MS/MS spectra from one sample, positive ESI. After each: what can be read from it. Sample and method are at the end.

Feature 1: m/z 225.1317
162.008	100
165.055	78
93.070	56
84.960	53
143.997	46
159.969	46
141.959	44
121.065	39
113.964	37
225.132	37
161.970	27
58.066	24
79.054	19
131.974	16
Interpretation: Composition C12H18NO3+; not identified further. The selected precursor is its M+1 isotope peak. Observed at 1.5 min.

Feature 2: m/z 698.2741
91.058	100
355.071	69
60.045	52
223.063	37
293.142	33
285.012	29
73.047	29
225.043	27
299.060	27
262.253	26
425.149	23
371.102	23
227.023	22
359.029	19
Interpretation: Likely siloxane background ion. Confidence 0.95. Observed at 5.4 min.

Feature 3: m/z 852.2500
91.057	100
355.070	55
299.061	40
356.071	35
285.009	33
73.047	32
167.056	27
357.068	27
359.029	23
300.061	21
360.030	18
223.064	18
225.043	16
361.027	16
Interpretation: Likely siloxane background ion. Confidence 0.95. Observed at 5.7 min.

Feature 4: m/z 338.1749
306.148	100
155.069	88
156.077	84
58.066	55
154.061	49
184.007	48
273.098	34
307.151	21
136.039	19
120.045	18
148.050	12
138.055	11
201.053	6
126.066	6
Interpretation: Mass differences fit CH4O to 306.148. Fragments with one fitting formula: 58.066 C3H8N+. Observed at 2.5 min.

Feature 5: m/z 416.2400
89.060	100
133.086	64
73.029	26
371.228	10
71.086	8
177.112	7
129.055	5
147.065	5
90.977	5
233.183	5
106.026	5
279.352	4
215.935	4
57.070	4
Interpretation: Ranked ion formulas (unconfirmed): C19H34N3O7+ 0.09. Fragments with one fitting formula: 89.060 C4H9O2+, 73.029 C3H5O2+, 71.086 C5H11+. Observed at 1.2 min.

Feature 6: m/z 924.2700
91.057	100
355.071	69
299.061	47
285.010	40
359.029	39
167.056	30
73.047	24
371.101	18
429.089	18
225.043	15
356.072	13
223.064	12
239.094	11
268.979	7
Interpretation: Likely siloxane background ion. Confidence 0.95. Observed at 5.6 min.

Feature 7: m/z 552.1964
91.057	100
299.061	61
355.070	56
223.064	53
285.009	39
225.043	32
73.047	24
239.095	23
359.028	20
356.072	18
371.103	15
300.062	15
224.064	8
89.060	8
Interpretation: Likely siloxane background ion. Confidence 0.95. Observed at 4.7 min.

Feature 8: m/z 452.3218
89.060	100	C4H9O2+
155.071	78	C8H11O3+
163.133	75	C8H19O3+
145.123	60	C8H17O2+
317.197	45
217.108	16	C10H17O5+
107.070	16	C4H11O3+
273.171	15
157.086	13	C8H13O3+
173.082	10	C8H13O4+
255.160	9
80.948	9
57.070	8	C4H9+
139.842	7
Interpretation: Tentatively Bis[2-(2-butoxyethoxy)ethyl] hexandioate, CCCCOCCOCCOC(=O)CCCCC(=O)OCCOCCOCCCC (C22H42O8, [M+NH4]+). Confidence 0.69. Observed at 0.9 min.
Possible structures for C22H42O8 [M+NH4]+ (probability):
Bis[2-(2-butoxyethoxy)ethyl] hexandioate, CCCCOCCOCCOC(=O)CCCCC(=O)OCCOCCOCCCC 0.69
bis[2-(2-butoxyethoxy)ethyl] 2-propylpropanedioate, CCCCOCCOCCOC(=O)C(CCC)C(=O)OCCOCCOCCCC 0.03
none of these 0.28

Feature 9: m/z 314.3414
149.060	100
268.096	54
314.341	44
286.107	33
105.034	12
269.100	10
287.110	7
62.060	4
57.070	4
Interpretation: Best ion formula, uncertain: C20H44NO+. This spectrum alone may not be enough to confirm it. Some main peaks are unassigned, so the spectrum may be mixed. Observed at 4.6 min.

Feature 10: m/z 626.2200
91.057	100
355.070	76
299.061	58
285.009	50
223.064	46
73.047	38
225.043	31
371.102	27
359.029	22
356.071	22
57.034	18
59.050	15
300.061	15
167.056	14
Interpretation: Likely siloxane background ion. Confidence 0.95. Observed at 5.7 min.

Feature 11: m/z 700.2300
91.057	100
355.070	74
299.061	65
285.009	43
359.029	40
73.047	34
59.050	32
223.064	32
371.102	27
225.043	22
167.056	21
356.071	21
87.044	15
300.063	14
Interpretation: Likely siloxane background ion. Confidence 0.95. Observed at 5.6 min.

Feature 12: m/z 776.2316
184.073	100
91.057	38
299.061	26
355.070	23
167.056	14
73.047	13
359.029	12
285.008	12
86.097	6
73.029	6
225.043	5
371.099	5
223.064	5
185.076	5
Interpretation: Likely siloxane background ion. Confidence 0.95. Observed at 5.0 min.

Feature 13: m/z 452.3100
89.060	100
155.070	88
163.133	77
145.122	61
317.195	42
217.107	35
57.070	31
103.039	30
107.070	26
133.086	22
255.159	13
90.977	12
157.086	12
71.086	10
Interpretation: Ranked ion formulas (unconfirmed): C22H47NO6P+ 0.12. Fragments with one fitting formula: 163.133 C8H19O3+, 107.070 C4H11O3+, 103.039 C4H7O3+, 89.060 C4H9O2+, 71.086 C5H11+, 57.070 C4H9+. Observed at 4.8 min.

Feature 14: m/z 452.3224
163.133	100	C8H19O3+
89.060	94	C4H9O2+
155.070	83	C8H11O3+
145.122	59	C8H17O2+
317.196	44
217.107	38	C10H17O5+
255.159	12
173.081	10	C8H13O4+
101.096	10	C6H13O+
57.070	9	C4H9+
146.127	9
273.172	8
73.065	6	C4H9O+
72.932	6
Interpretation: Tentatively Bis[2-(2-butoxyethoxy)ethyl] hexandioate, CCCCOCCOCCOC(=O)CCCCC(=O)OCCOCCOCCCC (C22H42O8, [M+NH4]+). Confidence 0.69. Observed at 1.5 min.
Possible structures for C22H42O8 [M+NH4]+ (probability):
Bis[2-(2-butoxyethoxy)ethyl] hexandioate, CCCCOCCOCCOC(=O)CCCCC(=O)OCCOCCOCCCC 0.69
bis[2-(2-butoxyethoxy)ethyl] 2-propylpropanedioate, CCCCOCCOCCOC(=O)C(CCC)C(=O)OCCOCCOCCCC 0.03
none of these 0.28

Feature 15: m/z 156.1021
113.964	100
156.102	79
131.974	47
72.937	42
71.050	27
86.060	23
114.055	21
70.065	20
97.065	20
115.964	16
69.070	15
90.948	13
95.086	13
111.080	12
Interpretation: Composition C8H14NO2+; not identified further. Observed at 1.0 min.

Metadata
Organism or sample type: Homo sapiens
MS platform: Q Exactive
Extract: ethanol-water (9:1)
Method: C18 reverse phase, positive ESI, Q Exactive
Run type: standard
